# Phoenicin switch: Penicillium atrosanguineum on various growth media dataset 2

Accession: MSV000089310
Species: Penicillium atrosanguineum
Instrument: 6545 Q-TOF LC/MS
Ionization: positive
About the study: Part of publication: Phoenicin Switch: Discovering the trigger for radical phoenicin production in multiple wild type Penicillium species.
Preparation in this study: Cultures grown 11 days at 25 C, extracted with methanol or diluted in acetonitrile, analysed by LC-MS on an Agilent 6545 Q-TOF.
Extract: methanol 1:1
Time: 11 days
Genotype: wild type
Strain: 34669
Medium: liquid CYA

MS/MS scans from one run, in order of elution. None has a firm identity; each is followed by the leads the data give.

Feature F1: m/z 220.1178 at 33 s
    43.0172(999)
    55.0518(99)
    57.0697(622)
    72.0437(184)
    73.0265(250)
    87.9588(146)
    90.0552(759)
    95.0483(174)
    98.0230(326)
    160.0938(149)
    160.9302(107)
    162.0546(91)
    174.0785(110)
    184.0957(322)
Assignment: [M+H]+ of C9H17NO5; best candidate, uncertain: pantothenic acid, CC(C)(CO)C(O)C(=O)NCCC(=O)O.
Fragment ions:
m/z 43.0172 C2H3O+ (loss of C7H15NO4)
m/z 57.0697 C4H9+ (loss of C5H9NO5)
m/z 72.0437 C3H6NO+ (loss of C6H12O4)
m/z 73.0265 C3H5O2+ (loss of C6H13NO3)
m/z 90.0552 C3H8NO2+ (loss of C6H10O3)
m/z 95.0483 C6H7O+ (loss of C3H11NO4)
m/z 98.0230 C4H4NO2+ (loss of C5H14O3)
m/z 184.0957 C9H14NO3+ (loss of 2 H2O)
Chance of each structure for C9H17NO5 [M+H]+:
pantothenic acid, CC(C)(CO)C(O)C(=O)NCCC(=O)O 0.58
2-[(2,4-dihydroxy-3,3-dimethylbutanoyl)amino]propanoic acid, CC(NC(=O)C(O)C(C)(C)CO)C(=O)O 0.06
something else 0.36

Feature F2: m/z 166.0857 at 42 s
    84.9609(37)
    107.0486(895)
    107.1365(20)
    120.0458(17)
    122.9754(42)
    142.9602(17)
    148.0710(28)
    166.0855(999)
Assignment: The ion is C9H12NO2+. A better scan would help confirm this.
Fragment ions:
m/z 107.0486 C7H7O+ (loss of C2H5NO)
m/z 166.0855 C9H12NO2+ (precursor)

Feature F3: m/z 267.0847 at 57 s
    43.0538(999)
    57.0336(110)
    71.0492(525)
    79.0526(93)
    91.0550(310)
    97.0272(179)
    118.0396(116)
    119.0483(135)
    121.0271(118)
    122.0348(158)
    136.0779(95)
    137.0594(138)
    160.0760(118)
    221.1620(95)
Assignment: Ion formula probably C13H15O6+. A better scan would help confirm this.
Fragment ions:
m/z 43.0538 C3H7+
m/z 57.0336 C3H5O+
m/z 71.0492 C4H7O+ (loss of C9H8O5)
m/z 79.0526 C6H7+ (loss of C7H8O6)
m/z 91.0550 C7H7+ (loss of C6H8O6)
m/z 97.0272 C5H5O2+ (loss of C8H10O4)
m/z 119.0483 C8H7O+ (loss of C5H8O5)
m/z 121.0271 C7H5O2+ (loss of C6H10O4)
m/z 137.0594 C8H9O2+ (loss of C5H6O4)

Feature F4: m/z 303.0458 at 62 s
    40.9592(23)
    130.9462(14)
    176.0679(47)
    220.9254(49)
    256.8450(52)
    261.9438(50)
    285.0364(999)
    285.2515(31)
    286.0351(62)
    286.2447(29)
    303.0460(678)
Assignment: Ion C13H12NaO7+, likely [M+Na]+ of C13H12O7; structure open. Another ion of the same compound would help confirm this.
Fragment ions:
m/z 285.0364 C13H10NaO6+ (loss of H2O)
m/z 303.0460 C13H12NaO7+ (precursor)

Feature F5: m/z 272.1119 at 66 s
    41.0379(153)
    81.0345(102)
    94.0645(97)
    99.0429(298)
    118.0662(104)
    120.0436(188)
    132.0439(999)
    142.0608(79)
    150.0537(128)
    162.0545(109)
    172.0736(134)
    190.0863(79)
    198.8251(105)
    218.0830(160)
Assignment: [M+H]+ of C12H17NO6; best candidate, uncertain: O=C(O)c1ccccc1NCC(O)C(O)C(O)CO. Class: Benzene and substituted derivatives.
Fragment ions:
m/z 41.0379 C3H5+
m/z 81.0345 C5H5O+ (loss of C7H13NO5)
m/z 94.0645 C6H8N+ (loss of C6H10O6)
m/z 99.0429 C5H7O2+ (loss of C7H11NO4)
m/z 118.0662 C8H8N+ (loss of C4H10O6)
m/z 120.0436 C7H6NO+ (loss of C5H12O5)
m/z 132.0439 C8H6NO+ (loss of C4H12O5)
m/z 150.0537 C8H8NO2+ (loss of C4H10O4)
m/z 162.0545 C9H8NO2+ (loss of C3H10O4)
m/z 172.0736 C11H10NO+ (loss of CH8O5)
m/z 190.0863 C11H12NO2+ (loss of CH6O4)
m/z 218.0830 C12H12NO3+ (loss of 3 H2O)
Chance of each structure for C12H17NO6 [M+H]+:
O=C(O)c1ccccc1NCC(O)C(O)C(O)CO 0.70
something else 0.30

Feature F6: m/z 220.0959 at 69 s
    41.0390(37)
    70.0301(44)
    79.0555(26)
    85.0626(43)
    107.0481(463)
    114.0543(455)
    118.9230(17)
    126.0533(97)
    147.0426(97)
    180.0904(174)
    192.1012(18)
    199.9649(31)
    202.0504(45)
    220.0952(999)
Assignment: Ion formula probably C12H14NO3+.
Fragment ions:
m/z 41.0390 C3H5+ (loss of C9H9NO3)
m/z 70.0301 C3H4NO+ (loss of C9H10O2)
m/z 79.0555 C6H7+ (loss of C6H7NO3)
m/z 107.0481 C7H7O+ (loss of C5H7NO2)
m/z 114.0543 C5H8NO2+ (loss of C7H6O)
m/z 126.0533 C6H8NO2+ (loss of C6H6O)
m/z 147.0426 C9H7O2+ (loss of C3H7NO)
m/z 220.0952 C12H14NO3+ (precursor)

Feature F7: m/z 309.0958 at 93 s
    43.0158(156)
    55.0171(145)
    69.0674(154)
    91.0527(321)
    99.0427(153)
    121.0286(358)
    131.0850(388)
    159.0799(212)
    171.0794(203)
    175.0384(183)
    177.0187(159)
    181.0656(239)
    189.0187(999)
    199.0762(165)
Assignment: Ion formula probably C15H17O7+.
Fragment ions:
m/z 55.0171 C3H3O+
m/z 91.0527 C7H7+
m/z 99.0427 C5H7O2+
m/z 121.0286 C7H5O2+ (loss of C8H12O5)
m/z 131.0850 C10H11+ (loss of C5H6O7)
m/z 159.0799 C11H11O+ (loss of C4H6O6)
m/z 171.0794 C12H11O+ (loss of C3H6O6)
m/z 175.0384 C10H7O3+ (loss of C5H10O4)
m/z 177.0187 C9H5O4+ (loss of C6H12O3)
m/z 181.0656 C13H9O+ (loss of C2H8O6)
m/z 199.0762 C13H11O2+ (loss of C2H6O5)

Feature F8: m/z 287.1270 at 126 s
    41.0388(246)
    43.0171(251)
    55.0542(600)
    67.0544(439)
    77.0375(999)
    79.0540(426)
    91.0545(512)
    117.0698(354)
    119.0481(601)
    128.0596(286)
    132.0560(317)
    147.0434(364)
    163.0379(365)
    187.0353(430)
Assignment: Ion formula probably C17H19O4+.
Fragment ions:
m/z 41.0388 C3H5+
m/z 43.0171 C2H3O+
m/z 55.0542 C4H7+
m/z 67.0544 C5H7+
m/z 77.0375 C6H5+
m/z 79.0540 C6H7+
m/z 91.0545 C7H7+ (loss of C10H12O4)
m/z 117.0698 C9H9+ (loss of C8H10O4)
m/z 119.0481 C8H7O+ (loss of C9H12O3)
m/z 147.0434 C9H7O2+ (loss of C8H12O2)
m/z 163.0379 C9H7O3+ (loss of C8H12O)
